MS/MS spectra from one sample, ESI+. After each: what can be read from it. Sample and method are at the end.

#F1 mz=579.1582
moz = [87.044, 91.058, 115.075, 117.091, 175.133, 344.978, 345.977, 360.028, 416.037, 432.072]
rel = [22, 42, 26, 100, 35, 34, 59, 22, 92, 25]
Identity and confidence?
Low-mass fragments fit 117.091 C6H13O2+, 115.075 C6H11O2+, 87.044 C4H7O2+. Tentative formulas, best first: C25H31N4O8S2+ (score 0.09, explains 88%). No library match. tR 673 s.

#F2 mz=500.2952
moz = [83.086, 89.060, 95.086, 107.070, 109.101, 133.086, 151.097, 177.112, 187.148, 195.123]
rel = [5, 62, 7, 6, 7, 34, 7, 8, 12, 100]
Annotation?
Low-mass fragments fit 151.097 C6H15O4+, 133.086 C6H13O3+, 109.101 C8H13+, 107.070 C4H11O3+, 95.086 C7H11+, 89.060 C4H9O2+, 83.086 C6H11+. No confident formula. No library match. tR 675 s.

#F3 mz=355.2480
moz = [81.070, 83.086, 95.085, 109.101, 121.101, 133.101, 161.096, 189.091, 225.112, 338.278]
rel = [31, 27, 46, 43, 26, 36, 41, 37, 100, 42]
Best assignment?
Best ion formula, uncertain: C20H35O5+. This spectrum alone may not be enough to confirm it. tR 642 s.
Assigned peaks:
225.112 = C12H17O4+
189.091 = C12H13O2+
161.096 = C11H13O+
133.101 = C10H13+
109.101 = C8H13+
95.085 = C7H11+
83.086 = C6H11+
81.070 = C6H9+

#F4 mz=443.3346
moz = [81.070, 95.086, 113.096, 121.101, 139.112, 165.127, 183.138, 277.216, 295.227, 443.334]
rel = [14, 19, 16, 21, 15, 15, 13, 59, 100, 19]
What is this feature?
Best ion formula, uncertain: C23H48NaO6+. Another ion of the same compound would help confirm this. tR 670 s.
Assigned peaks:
443.334 = C23H48NaO6+ precursor
183.138 = C11H19O2+
165.127 = C11H17O+
139.112 = C9H15O+
113.096 = C7H13O+
95.086 = C7H11+
81.070 = C6H9+

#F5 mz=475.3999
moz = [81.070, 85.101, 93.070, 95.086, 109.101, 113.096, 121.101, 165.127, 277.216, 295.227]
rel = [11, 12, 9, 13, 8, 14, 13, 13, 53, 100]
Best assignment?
Low-mass fragments fit 165.127 C11H17O+, 113.096 C7H13O+, 109.101 C8H13+, 95.086 C7H11+, 93.070 C7H9+, 85.101 C6H13+, 81.070 C6H9+. Tentative formulas, best first: C27H55O6+ (score 0.21, explains 72%). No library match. tR 674 s.

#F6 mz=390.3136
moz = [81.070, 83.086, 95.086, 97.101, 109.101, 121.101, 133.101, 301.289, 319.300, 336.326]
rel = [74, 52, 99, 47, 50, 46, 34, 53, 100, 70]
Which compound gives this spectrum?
Low-mass fragments fit 133.101 C10H13+, 109.101 C8H13+, 97.101 C7H13+, 95.086 C7H11+, 83.086 C6H11+, 81.070 C6H9+. No confident formula. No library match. tR 669 s.

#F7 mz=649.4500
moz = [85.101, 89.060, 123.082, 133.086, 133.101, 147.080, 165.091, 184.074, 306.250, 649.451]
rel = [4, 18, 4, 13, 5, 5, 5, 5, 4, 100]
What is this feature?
Low-mass fragments fit 133.101 C10H13+, 133.086 C6H13O3+, 89.060 C4H9O2+, 85.101 C6H13+. No confident formula. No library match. tR 652 s.

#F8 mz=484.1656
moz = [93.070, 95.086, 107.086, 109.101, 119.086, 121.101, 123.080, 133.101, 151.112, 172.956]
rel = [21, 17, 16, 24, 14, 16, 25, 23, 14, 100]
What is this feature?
Low-mass fragments fit 151.112 C10H15O+, 133.101 C10H13+, 119.086 C9H11+, 109.101 C8H13+, 107.086 C8H11+, 95.086 C7H11+, 93.070 C7H9+. Tentative formulas, best first: C22H32NO7P2+ (score 0.12, explains 96%). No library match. tR 649 s.

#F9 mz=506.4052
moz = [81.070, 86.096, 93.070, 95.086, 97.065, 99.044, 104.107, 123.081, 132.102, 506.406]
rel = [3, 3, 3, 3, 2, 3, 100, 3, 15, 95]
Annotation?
Low-mass fragments fit 132.102 C6H14NO2+, 104.107 C5H14NO+. Tentative formulas, best first: C27H56NO7+ (score 0.82, explains 96%). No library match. tR 629 s.

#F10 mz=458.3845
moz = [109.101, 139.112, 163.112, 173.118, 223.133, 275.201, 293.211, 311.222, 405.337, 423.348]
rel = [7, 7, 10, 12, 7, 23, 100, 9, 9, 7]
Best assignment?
Low-mass fragments fit 173.118 C9H17O3+, 163.112 C11H15O+, 139.112 C9H15O+, 109.101 C8H13+. Tentative formulas, best first: C26H52NO5+ (score 0.49, explains 71%). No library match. tR 679 s.

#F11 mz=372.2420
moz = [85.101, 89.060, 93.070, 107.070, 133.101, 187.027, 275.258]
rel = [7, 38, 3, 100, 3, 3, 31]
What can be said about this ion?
[M+NH4]+ of C16H34O6S; probably 2-(2-dodecoxyethoxy)ethyl hydrogen sulfate, CCCCCCCCCCCCOCCOCCOS(=O)(=O)O or a near isomer. Likely class: Organic sulfuric acids and derivatives. tR 620 s.
Chance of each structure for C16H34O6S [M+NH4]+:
2-(2-dodecoxyethoxy)ethyl hydrogen sulfate, CCCCCCCCCCCCOCCOCCOS(=O)(=O)O 0.74
none of these 0.26
Assigned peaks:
275.258 = C16H35O3+
107.070 = C4H11O3+
89.060 = C4H9O2+
85.101 = C6H13+

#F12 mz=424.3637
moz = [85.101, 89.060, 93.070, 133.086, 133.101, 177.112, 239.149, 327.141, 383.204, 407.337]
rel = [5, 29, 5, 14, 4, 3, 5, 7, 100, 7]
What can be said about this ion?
Composition C22H50NO6+; not identified further. Some main peaks are unassigned, so the spectrum may be mixed. tR 632 s.

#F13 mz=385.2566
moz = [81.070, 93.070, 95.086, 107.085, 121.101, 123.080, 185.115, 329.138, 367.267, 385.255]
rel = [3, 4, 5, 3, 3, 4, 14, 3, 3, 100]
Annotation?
Best ion formula, uncertain: C19H38NaO6+. Another ion of the same compound would help confirm this. tR 629 s.
Assigned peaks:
385.255 = C19H38NaO6+ precursor
185.115 = C8H18NaO3+
107.085 = C8H11+
95.086 = C7H11+
93.070 = C7H9+
81.070 = C6H9+

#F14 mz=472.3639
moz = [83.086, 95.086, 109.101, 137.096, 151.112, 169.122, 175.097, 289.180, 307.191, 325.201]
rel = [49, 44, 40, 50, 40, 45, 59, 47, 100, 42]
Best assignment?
Tentative formulas, best first: C26H50NO6+ (score 0.59, explains 77%). If C26H50NO6+: main product ions: 175.097 C8H15O4+, 169.122 C10H17O2+, 151.112 C10H15O+, 137.096 C9H13O+, 109.101 C8H13+, 95.086 C7H11+, 83.086 C6H11+. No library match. tR 676 s.

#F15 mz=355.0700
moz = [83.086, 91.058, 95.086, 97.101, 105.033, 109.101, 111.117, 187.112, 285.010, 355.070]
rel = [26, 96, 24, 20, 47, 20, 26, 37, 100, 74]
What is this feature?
Low-mass fragments fit 111.117 C8H15+, 109.101 C8H13+, 97.101 C7H13+, 95.086 C7H11+, 83.086 C6H11+. No confident formula. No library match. tR 674 s.

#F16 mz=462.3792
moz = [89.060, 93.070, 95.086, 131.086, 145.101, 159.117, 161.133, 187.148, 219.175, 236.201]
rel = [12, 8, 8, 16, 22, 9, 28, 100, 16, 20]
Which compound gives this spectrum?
Best ion formula, uncertain: C25H52NO6+. Another ion of the same compound would help confirm this. tR 670 s.
Assigned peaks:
236.201 = C15H26NO+
219.175 = C15H23O+
187.148 = C14H19+
161.133 = C12H17+
159.117 = C12H15+
145.101 = C11H13+
131.086 = C10H11+
95.086 = C7H11+
93.070 = C7H9+

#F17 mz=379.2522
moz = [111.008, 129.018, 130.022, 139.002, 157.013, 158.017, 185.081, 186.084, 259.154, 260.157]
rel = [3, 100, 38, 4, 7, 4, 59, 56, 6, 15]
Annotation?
[M+NH4]+ of C18H32O7; best candidate, uncertain: Tributyl citrate, CCCCOC(=O)CC(O)(CC(=O)OCCCC)C(=O)OCCCC. Likely class: Carboxylic acids and derivatives. The selected precursor is its M+1 isotope peak. tR 634 s.

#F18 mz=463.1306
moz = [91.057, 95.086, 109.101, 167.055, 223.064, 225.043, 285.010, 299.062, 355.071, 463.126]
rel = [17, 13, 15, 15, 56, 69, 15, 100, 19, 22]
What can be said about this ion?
Low-mass fragments fit 109.101 C8H13+, 95.086 C7H11+. No confident formula. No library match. tR 657 s.

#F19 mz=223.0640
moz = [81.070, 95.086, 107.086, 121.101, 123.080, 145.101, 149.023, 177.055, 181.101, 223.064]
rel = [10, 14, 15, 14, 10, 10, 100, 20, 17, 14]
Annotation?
Low-mass fragments fit 145.101 C11H13+, 107.086 C8H11+, 95.086 C7H11+, 81.070 C6H9+. No confident formula. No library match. tR 632 s.

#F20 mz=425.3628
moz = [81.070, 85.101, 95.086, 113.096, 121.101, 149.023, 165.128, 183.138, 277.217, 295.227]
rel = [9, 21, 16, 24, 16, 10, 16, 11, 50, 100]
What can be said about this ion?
Best ion formula, uncertain: C26H49O4+. This spectrum alone may not be enough to confirm it. tR 672 s.
Assigned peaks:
295.227 = C18H31O3+
183.138 = C11H19O2+
165.128 = C11H17O+
113.096 = C7H13O+
95.086 = C7H11+
85.101 = C6H13+
81.070 = C6H9+

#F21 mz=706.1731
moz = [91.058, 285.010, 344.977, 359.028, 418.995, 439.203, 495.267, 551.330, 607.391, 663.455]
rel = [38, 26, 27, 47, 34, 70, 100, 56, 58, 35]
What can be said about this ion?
No confident formula. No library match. tR 663 s.

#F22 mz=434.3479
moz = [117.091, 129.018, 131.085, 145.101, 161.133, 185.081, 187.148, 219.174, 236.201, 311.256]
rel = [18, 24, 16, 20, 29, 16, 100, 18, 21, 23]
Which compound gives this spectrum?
Best ion formula, uncertain: C23H48NO6+. Another ion of the same compound would help confirm this. tR 648 s.
Assigned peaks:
236.201 = C15H26NO+
219.174 = C15H23O+
187.148 = C14H19+
185.081 = C9H13O4+
161.133 = C12H17+
145.101 = C11H13+
131.085 = C10H11+
129.018 = C5H5O4+
117.091 = C6H13O2+

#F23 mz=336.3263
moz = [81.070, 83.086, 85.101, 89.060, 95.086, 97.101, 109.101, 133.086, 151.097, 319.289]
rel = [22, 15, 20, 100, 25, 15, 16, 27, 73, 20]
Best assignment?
Low-mass fragments fit 133.086 C6H13O3+, 109.101 C8H13+, 97.101 C7H13+, 95.086 C7H11+, 89.060 C4H9O2+, 85.101 C6H13+, 83.086 C6H11+, 81.070 C6H9+. No confident formula. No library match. tR 658 s.

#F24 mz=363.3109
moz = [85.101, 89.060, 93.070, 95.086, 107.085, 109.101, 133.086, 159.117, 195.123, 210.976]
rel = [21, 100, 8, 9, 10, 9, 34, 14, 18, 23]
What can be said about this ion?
Tentatively 3,6,9,12-Tetraoxatetracosan-1-ol, CCCCCCCCCCCCOCCOCCOCCOCCO or a related isomer (C20H42O5, [M+H]+). Likely class: Organooxygen compounds. tR 630 s.
Chance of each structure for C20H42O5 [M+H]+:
3,6,9,12-Tetraoxatetracosan-1-ol, CCCCCCCCCCCCOCCOCCOCCOCCO 0.29
2-[2-[2-[2-(3-methylundecoxy)ethoxy]ethoxy]ethoxy]ethanol, CCCCCCCCC(C)CCOCCOCCOCCOCCO 0.03
none of these 0.68
Assigned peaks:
195.123 = C8H19O5+
159.117 = C12H15+
109.101 = C8H13+
107.085 = C8H11+
95.086 = C7H11+
93.070 = C7H9+
85.101 = C6H13+

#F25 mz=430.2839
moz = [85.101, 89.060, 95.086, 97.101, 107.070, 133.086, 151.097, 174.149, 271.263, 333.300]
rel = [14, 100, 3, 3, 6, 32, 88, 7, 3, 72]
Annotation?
[M+NH4]+ of C19H40O7S; probably 2-[2-(2-tridecoxyethoxy)ethoxy]ethyl hydrogen sulfate, CCCCCCCCCCCCCOCCOCCOCCOS(=O)(=O)O or a near isomer. Likely class: Organic sulfuric acids and derivatives. tR 660 s.
Chance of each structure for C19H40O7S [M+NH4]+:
2-[2-(2-tridecoxyethoxy)ethoxy]ethyl hydrogen sulfate, CCCCCCCCCCCCCOCCOCCOCCOS(=O)(=O)O 0.72
none of these 0.28
Assigned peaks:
333.300 = C19H41O4+
174.149 = C9H20NO2+
151.097 = C6H15O4+
133.086 = C6H13O3+
107.070 = C4H11O3+
89.060 = C4H9O2+
85.101 = C6H13+

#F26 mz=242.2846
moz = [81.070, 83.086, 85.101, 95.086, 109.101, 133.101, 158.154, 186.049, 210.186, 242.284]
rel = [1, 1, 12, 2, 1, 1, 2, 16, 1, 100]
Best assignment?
Best ion formula, uncertain: C16H36N+. tR 631 s.

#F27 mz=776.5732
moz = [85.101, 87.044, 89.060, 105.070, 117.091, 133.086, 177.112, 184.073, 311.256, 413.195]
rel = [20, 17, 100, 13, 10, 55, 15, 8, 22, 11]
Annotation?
Ion C38H82NO14+, likely [M+NH4]+ of C38H78O14; structure open. Likely class: Organooxygen compounds. tR 649 s.
Chance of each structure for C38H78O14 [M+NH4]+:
CCCCCCCCCCCCOCCOCCOCCOCCOCCOCCOCCOCCOCCOCCOCCOCCOCCO 0.30
none of these 0.70
Assigned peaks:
177.112 = C8H17O4+
133.086 = C6H13O3+
117.091 = C6H13O2+
105.070 = C8H9+
89.060 = C4H9O2+
87.044 = C4H7O2+
85.101 = C6H13+

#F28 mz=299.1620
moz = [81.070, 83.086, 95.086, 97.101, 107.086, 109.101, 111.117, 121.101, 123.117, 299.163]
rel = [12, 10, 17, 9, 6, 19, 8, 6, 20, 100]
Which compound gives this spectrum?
Ion C17H24NaO3+, likely [M+Na]+ of C17H24O3; structure open. A better scan would help confirm this. tR 624 s.
Assigned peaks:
299.163 = C17H24NaO3+ precursor
123.117 = C9H15+
111.117 = C8H15+
109.101 = C8H13+
107.086 = C8H11+
97.101 = C7H13+
95.086 = C7H11+
83.086 = C6H11+
81.070 = C6H9+

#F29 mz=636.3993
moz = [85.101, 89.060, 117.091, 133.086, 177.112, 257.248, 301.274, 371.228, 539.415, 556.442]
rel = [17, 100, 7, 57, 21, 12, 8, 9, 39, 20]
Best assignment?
[M+NH4]+ of C28H58O12S; probably CCCCCCCCCCCCOCCOCCOCCOCCOCCOCCOCCOCCOS(=O)(=O)O or a near isomer. Likely class: Organic sulfuric acids and derivatives. tR 645 s.
Chance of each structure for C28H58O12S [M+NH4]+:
CCCCCCCCCCCCOCCOCCOCCOCCOCCOCCOCCOCCOS(=O)(=O)O 0.72
none of these 0.28
Assigned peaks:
539.415 = C28H59O9+
371.228 = C16H35O9+
301.274 = C18H37O3+
257.248 = C16H33O2+
177.112 = C8H17O4+
133.086 = C6H13O3+
117.091 = C6H13O2+
89.060 = C4H9O2+
85.101 = C6H13+

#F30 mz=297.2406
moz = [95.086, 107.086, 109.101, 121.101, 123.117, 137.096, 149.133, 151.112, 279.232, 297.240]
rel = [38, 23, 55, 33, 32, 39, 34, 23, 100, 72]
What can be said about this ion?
Best ion formula, uncertain: C16H34NaO3+. Another ion of the same compound would help confirm this. tR 621 s.
Assigned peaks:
297.240 = C16H34NaO3+ precursor
149.133 = C11H17+
123.117 = C9H15+
109.101 = C8H13+
107.086 = C8H11+
95.086 = C7H11+

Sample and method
Source given for the study: environmental samples
MS platform: Q Exactive
Preparation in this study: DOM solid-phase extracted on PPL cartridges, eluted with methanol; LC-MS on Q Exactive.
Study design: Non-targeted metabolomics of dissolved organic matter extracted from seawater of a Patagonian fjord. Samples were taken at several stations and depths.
This injection: setting: water depth 900 m; material: seawater dissolved organic matter (PPL extract); extract: PPL solid-phase extraction, methanol
Dataset: DOM - Patagonia Fjord
